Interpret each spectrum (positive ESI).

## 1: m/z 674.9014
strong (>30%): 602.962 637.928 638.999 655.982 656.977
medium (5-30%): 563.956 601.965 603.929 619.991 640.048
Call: Likely inorganic or metal-containing ion. Retention time: 216 s.

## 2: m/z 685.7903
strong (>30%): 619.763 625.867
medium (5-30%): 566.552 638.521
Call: Likely inorganic or metal-containing ion. Retention time: 917 s.

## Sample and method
Species: Fungi
MS platform: amaZon X
Preparation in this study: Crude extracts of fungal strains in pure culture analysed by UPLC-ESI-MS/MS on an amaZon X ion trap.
Method: UPLC-ESI-MS/MS, amaZon X
Setting: root endosphere isolate
Material: crude extract of pure fungal culture
Data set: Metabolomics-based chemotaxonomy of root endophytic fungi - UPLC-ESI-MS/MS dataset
